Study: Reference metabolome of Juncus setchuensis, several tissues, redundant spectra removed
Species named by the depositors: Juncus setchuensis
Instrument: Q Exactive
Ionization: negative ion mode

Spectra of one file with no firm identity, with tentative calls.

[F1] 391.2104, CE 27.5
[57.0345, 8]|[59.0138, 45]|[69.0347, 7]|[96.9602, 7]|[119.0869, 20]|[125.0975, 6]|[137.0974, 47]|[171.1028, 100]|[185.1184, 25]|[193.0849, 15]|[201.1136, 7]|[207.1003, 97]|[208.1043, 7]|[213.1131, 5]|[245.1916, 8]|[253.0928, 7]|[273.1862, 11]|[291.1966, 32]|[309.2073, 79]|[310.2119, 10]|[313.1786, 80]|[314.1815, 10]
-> By mass alone: 171.1028 C9H15O3-, 137.0974 C9H13O-, 125.0975 C8H13O-, 119.0869 C9H11-, 69.0347 C4H5O-, 59.0138 C2H3O2-, 57.0345 C3H5O-.

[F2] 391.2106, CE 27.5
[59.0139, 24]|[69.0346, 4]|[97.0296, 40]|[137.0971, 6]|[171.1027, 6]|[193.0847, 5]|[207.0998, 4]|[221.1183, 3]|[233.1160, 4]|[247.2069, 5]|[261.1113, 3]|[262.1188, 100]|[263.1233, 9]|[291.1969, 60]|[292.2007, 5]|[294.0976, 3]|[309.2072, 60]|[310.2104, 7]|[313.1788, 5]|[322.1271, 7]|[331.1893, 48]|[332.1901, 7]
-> Neutral losses: C2H4O2 to 331.1893. By mass alone: 171.1027 C9H15O3-, 137.0971 C9H13O-, 97.0296 C5H5O2-, 59.0139 C2H3O2-.

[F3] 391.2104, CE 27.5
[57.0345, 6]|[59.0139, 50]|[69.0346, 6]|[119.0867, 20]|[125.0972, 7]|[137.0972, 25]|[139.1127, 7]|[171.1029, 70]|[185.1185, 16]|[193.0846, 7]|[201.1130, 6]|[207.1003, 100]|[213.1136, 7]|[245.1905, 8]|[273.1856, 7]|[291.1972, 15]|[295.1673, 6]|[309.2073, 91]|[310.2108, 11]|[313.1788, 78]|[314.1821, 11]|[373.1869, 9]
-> By mass alone: 171.1029 C9H15O3-, 139.1127 C9H15O-, 137.0972 C9H13O-, 125.0972 C8H13O-, 119.0867 C9H11-, 69.0346 C4H5O-, 59.0139 C2H3O2-, 57.0345 C3H5O-.

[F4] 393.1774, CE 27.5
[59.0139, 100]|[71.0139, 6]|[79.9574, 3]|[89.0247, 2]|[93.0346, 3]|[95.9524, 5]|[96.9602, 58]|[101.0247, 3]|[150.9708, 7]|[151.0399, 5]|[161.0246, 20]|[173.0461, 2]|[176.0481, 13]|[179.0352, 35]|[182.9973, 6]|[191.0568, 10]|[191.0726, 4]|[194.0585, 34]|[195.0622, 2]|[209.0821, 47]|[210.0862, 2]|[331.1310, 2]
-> Reads as metal adduct ion.

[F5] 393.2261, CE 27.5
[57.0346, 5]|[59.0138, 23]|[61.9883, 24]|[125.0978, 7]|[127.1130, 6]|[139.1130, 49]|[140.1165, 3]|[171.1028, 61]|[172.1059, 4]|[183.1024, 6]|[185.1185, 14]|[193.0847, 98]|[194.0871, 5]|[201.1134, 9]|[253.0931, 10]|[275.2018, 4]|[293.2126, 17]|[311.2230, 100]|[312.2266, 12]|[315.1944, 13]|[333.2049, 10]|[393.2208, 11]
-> Neutral losses: C2H4O2 to 333.2049. By mass alone: 171.1028 C9H15O3-, 139.1130 C9H15O-, 127.1130 C8H15O-, 125.0978 C8H13O-, 59.0138 C2H3O2-, 57.0346 C3H5O-.

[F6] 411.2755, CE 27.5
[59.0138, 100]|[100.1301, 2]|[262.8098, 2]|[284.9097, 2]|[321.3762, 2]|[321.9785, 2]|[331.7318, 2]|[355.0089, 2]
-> Ion C23H39O6-, likely [M-H]- of C23H40O6; structure open.
Fragment ions: m/z 59.0138 C2H3O2-

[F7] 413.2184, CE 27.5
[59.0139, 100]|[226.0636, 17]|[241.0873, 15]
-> Best ion formula, uncertain: C21H33O8-.
Fragment ions: m/z 59.0139 C2H3O2- | m/z 226.0636 C14H10O3-•

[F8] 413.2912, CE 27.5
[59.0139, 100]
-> Ion C23H41O6-, likely [M-H]- of C23H42O6; structure open.
Fragment ions: m/z 59.0139 C2H3O2-

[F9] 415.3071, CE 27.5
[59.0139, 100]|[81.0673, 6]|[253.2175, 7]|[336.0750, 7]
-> Ion C23H43O6-, likely [M-H]- of C23H44O6; structure open.
Fragment ions: m/z 59.0139 C2H3O2- | m/z 253.2175 C16H29O2-

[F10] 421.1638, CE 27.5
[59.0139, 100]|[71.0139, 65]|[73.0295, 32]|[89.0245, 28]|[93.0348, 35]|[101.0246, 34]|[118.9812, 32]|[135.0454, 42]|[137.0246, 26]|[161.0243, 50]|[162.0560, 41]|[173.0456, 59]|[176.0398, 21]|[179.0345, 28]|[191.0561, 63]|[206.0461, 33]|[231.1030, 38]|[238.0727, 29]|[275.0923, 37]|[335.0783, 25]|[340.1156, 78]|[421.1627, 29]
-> Reads as metal adduct ion.

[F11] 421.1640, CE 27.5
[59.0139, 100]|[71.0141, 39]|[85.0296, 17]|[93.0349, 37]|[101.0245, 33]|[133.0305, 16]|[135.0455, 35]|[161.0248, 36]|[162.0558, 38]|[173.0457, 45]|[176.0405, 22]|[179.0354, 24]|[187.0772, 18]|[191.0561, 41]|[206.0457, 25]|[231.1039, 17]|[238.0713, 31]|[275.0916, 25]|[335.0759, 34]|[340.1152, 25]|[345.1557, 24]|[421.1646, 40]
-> Reads as metal adduct ion.

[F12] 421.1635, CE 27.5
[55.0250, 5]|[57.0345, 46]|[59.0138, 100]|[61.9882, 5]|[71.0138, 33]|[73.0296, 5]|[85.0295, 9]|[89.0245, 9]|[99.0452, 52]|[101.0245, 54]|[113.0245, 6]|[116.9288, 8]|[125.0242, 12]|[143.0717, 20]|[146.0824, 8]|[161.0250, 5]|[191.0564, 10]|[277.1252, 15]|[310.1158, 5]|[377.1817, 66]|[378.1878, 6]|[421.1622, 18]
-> Tentative formulas, best first: C18H30O9P- (81% of fragment height). The first would be C18H31O9P as [M-H]-. Assuming C18H30O9P-: main product ions: 191.0564 C7H11O6-, 161.0250 C9H5O3-, 143.0717 C7H11O3-, 125.0242 C6H5O3-, 113.0245 C5H5O3-, 101.0245 C4H5O3-, 99.0452 C5H7O2-, 89.0245 C3H5O3-, 85.0295 C4H5O2-, 73.0296 C3H5O2-, 71.0138 C3H3O2-, 59.0138 C2H3O2-, 57.0345 C3H5O-.

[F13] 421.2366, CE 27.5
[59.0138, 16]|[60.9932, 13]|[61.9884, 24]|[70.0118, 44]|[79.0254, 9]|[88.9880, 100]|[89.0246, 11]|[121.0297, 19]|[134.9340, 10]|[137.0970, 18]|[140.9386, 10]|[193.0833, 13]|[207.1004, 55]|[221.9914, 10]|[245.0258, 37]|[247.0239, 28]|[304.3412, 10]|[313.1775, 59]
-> By mass alone: 89.0246 C3H5O3-, 59.0138 C2H3O2-.

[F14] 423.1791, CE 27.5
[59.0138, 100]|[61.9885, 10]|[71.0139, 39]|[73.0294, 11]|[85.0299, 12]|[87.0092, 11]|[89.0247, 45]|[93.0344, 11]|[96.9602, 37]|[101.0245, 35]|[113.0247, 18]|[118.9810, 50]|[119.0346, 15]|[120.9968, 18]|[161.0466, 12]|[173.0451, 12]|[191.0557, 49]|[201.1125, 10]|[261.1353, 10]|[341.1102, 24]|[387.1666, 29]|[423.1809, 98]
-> By mass alone: 113.0247 C5H5O3-, 101.0245 C4H5O3-, 93.0344 C6H5O-, 89.0247 C3H5O3-, 87.0092 C3H3O3-, 85.0299 C4H5O2-, 73.0294 C3H5O2-, 71.0139 C3H3O2-, 59.0138 C2H3O2-.

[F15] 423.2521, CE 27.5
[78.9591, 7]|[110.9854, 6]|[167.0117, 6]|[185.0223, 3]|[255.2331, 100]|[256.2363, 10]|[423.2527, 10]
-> [M-H]- of C20H41O7P; a weak lead is CCCCCCCCCCCCCCCC(=O)OCC(O)COP(=O)(O)OC or something close to it. Class: Glycerophospholipids.
Fragment ions: m/z 78.9591 O3P- | m/z 110.9854 CH4O4P- | m/z 167.0117 C4H8O5P- | m/z 255.2331 C16H31O2- | m/z 423.2527 C20H40O7P- (precursor)
Ranked candidates for C20H41O7P [M-H]-: CCCCCCCCCCCCCCCC(=O)OCC(O)COP(=O)(O)OC, p=0.56 | CCCCCCCCCCCCCCCC(=O)OC(CO)COP(=O)(O)OC (in silico), p=0.04 | (2-methoxy-3-phosphonooxypropyl) hexadecanoate, CCCCCCCCCCCCCCCC(=O)OCC(COP(=O)(O)O)OC, p=0.04 | none of these, p=0.36

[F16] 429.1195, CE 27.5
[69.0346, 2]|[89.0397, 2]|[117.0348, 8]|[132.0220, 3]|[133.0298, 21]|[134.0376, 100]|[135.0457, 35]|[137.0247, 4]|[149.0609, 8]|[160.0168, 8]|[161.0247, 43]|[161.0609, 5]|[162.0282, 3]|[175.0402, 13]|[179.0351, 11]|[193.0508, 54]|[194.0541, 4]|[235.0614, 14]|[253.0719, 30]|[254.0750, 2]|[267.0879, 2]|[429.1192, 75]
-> [M-H]- of C22H22O9; a weak lead is COc1cc(C=CC(=O)OCC(CO)OC(=O)C=Cc2ccc(O)c(O)c2)ccc1O or something close to it.
Fragment ions: m/z 117.0348 C8H5O- | m/z 133.0298 C8H5O2- | m/z 134.0376 C8H6O2-• | m/z 135.0457 C8H7O2- | m/z 149.0609 C9H9O2- | m/z 161.0247 C9H5O3- | m/z 161.0609 C10H9O2- | m/z 175.0402 C10H7O3- | m/z 179.0351 C9H7O4- | m/z 193.0508 C10H9O4- | m/z 235.0614 C12H11O5- | m/z 253.0719 C12H13O6- | m/z 429.1192 C22H21O9- (precursor)

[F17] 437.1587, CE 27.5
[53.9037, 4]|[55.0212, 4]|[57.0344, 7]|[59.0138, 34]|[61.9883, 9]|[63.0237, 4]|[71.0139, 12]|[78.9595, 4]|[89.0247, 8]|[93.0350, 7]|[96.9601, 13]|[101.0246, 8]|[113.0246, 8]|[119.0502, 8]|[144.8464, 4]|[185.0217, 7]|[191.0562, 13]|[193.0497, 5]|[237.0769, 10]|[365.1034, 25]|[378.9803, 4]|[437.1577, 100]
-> By mass alone: 119.0502 C8H7O-, 113.0246 C5H5O3-, 101.0246 C4H5O3-, 93.0350 C6H5O-, 89.0247 C3H5O3-, 71.0139 C3H3O2-, 59.0138 C2H3O2-, 57.0344 C3H5O-.

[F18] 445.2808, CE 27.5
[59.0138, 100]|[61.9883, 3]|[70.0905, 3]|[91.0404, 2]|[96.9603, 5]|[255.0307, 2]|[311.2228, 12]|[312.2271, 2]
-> Best ion formula, uncertain: C23H41O8-.
Fragment ions: m/z 59.0138 C2H3O2- | m/z 311.2228 C18H31O4-

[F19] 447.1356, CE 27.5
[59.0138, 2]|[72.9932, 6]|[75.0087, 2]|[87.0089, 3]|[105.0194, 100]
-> By mass alone: 105.0194 C3H5O4-, 72.9932 C2HO3-.

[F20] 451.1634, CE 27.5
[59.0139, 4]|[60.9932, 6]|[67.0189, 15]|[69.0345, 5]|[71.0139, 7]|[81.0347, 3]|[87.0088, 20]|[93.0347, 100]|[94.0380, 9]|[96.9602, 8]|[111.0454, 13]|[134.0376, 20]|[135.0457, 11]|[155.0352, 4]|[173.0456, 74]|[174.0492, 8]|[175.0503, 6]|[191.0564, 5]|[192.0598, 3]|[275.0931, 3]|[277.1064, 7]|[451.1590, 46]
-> By mass alone: 111.0454 C6H7O2-, 93.0347 C6H5O-, 87.0088 C3H3O3-, 71.0139 C3H3O2-, 69.0345 C4H5O-, 67.0189 C4H3O-.

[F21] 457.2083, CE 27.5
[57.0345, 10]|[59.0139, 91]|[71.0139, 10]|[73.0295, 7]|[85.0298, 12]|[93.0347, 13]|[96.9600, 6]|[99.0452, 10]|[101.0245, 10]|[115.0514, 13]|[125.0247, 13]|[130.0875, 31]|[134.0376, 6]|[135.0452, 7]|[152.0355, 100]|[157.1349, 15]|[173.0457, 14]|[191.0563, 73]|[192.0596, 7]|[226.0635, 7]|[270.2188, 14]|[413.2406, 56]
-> Best ion formula, uncertain: C22H33O10-.
Fragment ions: m/z 57.0345 C3H5O- | m/z 59.0139 C2H3O2- | m/z 71.0139 C3H3O2- | m/z 73.0295 C3H5O2- | m/z 85.0298 C4H5O2- | m/z 93.0347 C6H5O- | m/z 99.0452 C5H7O2- | m/z 101.0245 C4H5O3- | m/z 125.0247 C6H5O3- | m/z 135.0452 C8H7O2- | m/z 173.0457 C7H9O5- | m/z 191.0563 C7H11O6-

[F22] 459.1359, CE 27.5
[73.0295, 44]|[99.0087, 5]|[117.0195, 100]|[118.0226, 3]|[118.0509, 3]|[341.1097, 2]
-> Best ion formula, uncertain: C16H27O15-.
Fragment ions: m/z 73.0295 C3H5O2- | m/z 99.0087 C4H3O3- | m/z 117.0195 C4H5O4-
